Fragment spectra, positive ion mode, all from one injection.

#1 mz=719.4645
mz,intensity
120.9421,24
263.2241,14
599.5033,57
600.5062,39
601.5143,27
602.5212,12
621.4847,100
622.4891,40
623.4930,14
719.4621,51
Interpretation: Tentative composition C39H69NaO8P+. Confidence 0.51. RT = 6.4 min.
Fragment ions: 599.5033 C37H68NaO4+ | 621.4847 C39H66NaO4+ (H3PO4 lost) | 719.4621 C39H69NaO8P+ precursor

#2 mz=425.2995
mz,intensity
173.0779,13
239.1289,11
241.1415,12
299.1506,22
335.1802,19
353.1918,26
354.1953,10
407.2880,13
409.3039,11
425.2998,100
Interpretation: Losses from the precursor: H2O to 407.2880. RT = 5.5 min

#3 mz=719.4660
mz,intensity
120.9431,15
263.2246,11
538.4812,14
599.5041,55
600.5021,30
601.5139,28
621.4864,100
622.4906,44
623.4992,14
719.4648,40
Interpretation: Tentative composition C39H69NaO8P+. Confidence 0.51. RT = 6.1 min.
Fragment ions: 599.5041 C37H68NaO4+ | 621.4864 C39H66NaO4+ (H3PO4 lost) | 623.4992 C39H68NaO4+ (HO4P lost) | 719.4648 C39H69NaO8P+ precursor

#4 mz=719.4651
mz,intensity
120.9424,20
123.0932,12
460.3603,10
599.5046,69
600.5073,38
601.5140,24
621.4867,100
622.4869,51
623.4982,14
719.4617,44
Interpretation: Tentative composition C39H69NaO8P+. RT = 6.3 min

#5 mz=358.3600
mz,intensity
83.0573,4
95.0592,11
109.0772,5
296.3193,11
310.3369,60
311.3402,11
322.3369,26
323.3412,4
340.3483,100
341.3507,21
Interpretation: Losses from the precursor: H2O to 340.3483, 2 H2O to 322.3369. RT = 5.8 min

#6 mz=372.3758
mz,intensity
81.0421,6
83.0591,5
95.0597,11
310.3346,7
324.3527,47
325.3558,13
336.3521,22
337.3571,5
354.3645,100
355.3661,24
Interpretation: Losses from the precursor: H2O to 354.3645. Low-mass fragments fit 95.0597 C5H7N2+. RT = 6.1 min

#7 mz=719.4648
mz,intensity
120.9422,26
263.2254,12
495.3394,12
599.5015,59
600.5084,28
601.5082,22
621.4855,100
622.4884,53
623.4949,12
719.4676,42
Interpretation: Tentative composition C39H69NaO8P+. Confidence 0.51. RT = 6.4 min.
Fragment ions: 599.5015 C37H68NaO4+ | 621.4855 C39H66NaO4+ (H3PO4 lost) | 719.4676 C39H69NaO8P+ precursor

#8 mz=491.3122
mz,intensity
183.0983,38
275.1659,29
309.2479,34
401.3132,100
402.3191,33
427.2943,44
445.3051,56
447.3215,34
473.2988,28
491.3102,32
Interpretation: Losses from the precursor: H2O to 473.2988, CO2 to 447.3215, CH2O2 to 445.3051, CH2O2 + H2O to 427.2943. RT = 5.3 min

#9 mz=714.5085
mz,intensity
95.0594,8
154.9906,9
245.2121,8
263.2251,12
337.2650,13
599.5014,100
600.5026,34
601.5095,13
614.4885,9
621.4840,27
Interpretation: Tentative composition C39H73NO8P+. Confidence 0.78. RT = 6.2 min.
Fragment ions: 245.2121 C14H29O3+ | 263.2251 C17H29NO+• | 601.5095 C38H67NO4+• | 614.4885 C35H69NO5P+ | 621.4840 C34H70O7P+ (C5H3NO lost)

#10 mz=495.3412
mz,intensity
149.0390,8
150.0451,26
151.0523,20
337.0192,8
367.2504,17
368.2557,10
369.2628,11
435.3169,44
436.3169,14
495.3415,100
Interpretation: Unknown. RT = 6.5 min

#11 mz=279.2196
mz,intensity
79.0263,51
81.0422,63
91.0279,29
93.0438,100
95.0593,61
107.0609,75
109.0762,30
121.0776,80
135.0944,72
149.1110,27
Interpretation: Low-mass fragments fit 109.0762 C6H9N2+. RT = 5.4 min

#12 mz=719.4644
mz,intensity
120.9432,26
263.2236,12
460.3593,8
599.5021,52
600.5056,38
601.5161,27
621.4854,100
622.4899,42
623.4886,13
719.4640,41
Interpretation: Tentative composition C39H69NaO8P+. Confidence 0.51. RT = 6.5 min.
Fragment ions: 599.5021 C37H68NaO4+ | 621.4854 C39H66NaO4+ (H3PO4 lost) | 719.4640 C39H69NaO8P+ precursor

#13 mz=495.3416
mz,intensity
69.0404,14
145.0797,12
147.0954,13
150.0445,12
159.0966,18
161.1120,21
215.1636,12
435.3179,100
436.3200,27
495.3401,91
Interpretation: Losses from the precursor: C2H4O2 to 435.3179. RT = 6.4 min

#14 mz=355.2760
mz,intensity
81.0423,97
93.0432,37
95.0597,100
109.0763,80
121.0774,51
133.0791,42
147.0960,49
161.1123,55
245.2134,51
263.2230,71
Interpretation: Low-mass fragments fit 109.0763 C6H9N2+, 95.0597 C5H7N2+. RT = 5.7 min

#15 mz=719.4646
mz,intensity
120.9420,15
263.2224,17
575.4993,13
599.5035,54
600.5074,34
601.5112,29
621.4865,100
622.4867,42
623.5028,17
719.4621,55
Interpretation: Tentative composition C39H69NaO8P+. Confidence 0.51. RT = 6.1 min.
Fragment ions: 263.2224 C14H31O4+ | 599.5035 C37H68NaO4+ | 621.4865 C39H66NaO4+ (H3PO4 lost) | 623.5028 C39H68NaO4+ (HO4P lost) | 719.4621 C39H69NaO8P+ precursor

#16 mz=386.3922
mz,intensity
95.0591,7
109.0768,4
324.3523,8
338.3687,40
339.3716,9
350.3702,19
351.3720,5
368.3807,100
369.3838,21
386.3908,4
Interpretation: Losses from the precursor: H2O to 368.3807, 2 H2O to 350.3702. RT = 6.4 min

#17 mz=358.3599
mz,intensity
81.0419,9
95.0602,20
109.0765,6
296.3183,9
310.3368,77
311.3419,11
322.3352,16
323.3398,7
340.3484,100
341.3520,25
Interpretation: Losses from the precursor: H2O to 340.3484. Low-mass fragments fit 109.0765 C6H9N2+, 95.0602 C5H7N2+. RT = 5.8 min

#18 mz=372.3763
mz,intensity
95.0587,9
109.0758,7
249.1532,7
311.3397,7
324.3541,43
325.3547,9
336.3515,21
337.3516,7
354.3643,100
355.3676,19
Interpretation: Losses from the precursor: H2O to 354.3643. Low-mass fragments fit 109.0758 C6H9N2+. RT = 6.1 min

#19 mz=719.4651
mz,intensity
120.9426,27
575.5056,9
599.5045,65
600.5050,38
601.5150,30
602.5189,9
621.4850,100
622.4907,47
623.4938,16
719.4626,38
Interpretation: Tentative composition C39H69NaO8P+. RT = 6.2 min

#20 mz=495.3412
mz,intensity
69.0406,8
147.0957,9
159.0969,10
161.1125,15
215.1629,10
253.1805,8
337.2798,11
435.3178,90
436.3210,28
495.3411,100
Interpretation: Losses from the precursor: C2H4O2 to 435.3178. RT = 6.4 min

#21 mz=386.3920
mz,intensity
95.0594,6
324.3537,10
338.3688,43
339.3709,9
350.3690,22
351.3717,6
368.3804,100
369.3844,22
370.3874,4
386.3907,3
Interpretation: Losses from the precursor: H2O to 368.3804, 2 H2O to 350.3690. RT = 6.3 min

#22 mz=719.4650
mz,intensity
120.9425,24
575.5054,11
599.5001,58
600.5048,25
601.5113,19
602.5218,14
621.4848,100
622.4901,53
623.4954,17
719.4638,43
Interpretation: Tentative composition C39H69NaO8P+. Confidence 0.51. RT = 6.5 min.
Fragment ions: 575.5054 C37H67O4+ | 599.5001 C37H68NaO4+ | 621.4848 C39H66NaO4+ (H3PO4 lost) | 622.4901 C39H67NaO4+• | 719.4638 C39H69NaO8P+ precursor

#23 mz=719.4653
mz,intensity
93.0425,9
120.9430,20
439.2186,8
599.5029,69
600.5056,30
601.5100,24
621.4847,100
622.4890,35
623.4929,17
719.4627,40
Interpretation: A weak lead: PA 36:4, C39H69O8P, [M+Na]+. Confidence 0.50. RT = 6.2 min.
Fragment ions: 599.5029 C37H68NaO4+ | 621.4847 C39H66NaO4+ (H3PO4 lost) | 719.4627 C39H69NaO8P+ precursor

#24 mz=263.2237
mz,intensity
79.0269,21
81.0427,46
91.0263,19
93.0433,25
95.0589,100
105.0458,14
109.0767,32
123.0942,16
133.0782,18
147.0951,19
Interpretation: Tentative composition C14H31O4+. Possibly formed in the source. Some main peaks are unassigned, so the spectrum may be mixed. RT = 5.7 min

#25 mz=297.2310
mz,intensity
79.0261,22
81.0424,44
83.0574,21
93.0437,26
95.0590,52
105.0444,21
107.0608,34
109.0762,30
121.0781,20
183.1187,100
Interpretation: Low-mass fragments fit 109.0762 C6H9N2+, 107.0608 C6H7N2+, 105.0444 C6H5N2+. RT = 5.4 min

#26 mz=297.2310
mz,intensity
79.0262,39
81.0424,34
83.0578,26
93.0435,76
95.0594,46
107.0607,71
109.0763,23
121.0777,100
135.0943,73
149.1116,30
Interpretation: Low-mass fragments fit 109.0763 C6H9N2+, 107.0607 C6H7N2+. RT = 5.5 min

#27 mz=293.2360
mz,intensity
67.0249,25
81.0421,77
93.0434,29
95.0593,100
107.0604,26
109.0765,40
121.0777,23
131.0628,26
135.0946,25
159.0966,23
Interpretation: Low-mass fragments fit 109.0765 C6H9N2+. RT = 5.6 min

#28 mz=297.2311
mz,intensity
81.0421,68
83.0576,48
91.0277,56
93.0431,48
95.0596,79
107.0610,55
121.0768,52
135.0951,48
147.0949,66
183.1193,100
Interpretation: Low-mass fragments fit 95.0596 C5H7N2+. RT = 5.4 min

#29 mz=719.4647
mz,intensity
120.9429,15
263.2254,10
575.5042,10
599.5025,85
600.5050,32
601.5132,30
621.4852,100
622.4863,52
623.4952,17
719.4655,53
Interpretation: Tentative composition C39H69NaO8P+. Confidence 0.51. RT = 6.3 min.
Fragment ions: 599.5025 C37H68NaO4+ | 621.4852 C39H66NaO4+ (H3PO4 lost) | 719.4655 C39H69NaO8P+ precursor

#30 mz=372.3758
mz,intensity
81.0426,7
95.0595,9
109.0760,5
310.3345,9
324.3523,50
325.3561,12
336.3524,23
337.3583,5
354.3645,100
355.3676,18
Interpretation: Losses from the precursor: H2O to 354.3645, 2 H2O to 336.3524. Low-mass fragments fit 109.0760 C6H9N2+, 95.0595 C5H7N2+. RT = 6.1 min

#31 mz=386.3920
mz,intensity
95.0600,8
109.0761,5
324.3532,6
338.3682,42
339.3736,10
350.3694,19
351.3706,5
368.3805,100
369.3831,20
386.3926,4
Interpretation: Losses from the precursor: H2O to 368.3805, 2 H2O to 350.3694. Low-mass fragments fit 109.0761 C6H9N2+, 95.0600 C5H7N2+. RT = 6.4 min

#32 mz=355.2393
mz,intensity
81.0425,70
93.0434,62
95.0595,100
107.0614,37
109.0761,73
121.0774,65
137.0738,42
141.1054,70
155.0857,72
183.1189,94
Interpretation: Tentative composition C22H31N2O2+. Some main peaks are unassigned, so the spectrum may be mixed. RT = 5.3 min

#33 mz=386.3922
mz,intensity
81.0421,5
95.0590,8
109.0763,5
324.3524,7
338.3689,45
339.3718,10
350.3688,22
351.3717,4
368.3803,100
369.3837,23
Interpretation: Losses from the precursor: H2O to 368.3803, 2 H2O to 350.3688. RT = 6.3 min

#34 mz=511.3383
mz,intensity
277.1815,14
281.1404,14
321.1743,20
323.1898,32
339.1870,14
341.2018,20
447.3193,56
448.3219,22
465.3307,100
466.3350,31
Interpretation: Losses from the precursor: CH2O2 to 465.3307, CH2O2 + H2O to 447.3193. RT = 5.6 min

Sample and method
Species: Polyozellus atrolazulins
Mass spectrometer: impact HD
Sample: extract: methanol; material: mushroom fruiting body tissue; setting: wild collected, mushroom festival, rural
Project: Mount Pisgah Mushrooms 2019 Samples
Accession: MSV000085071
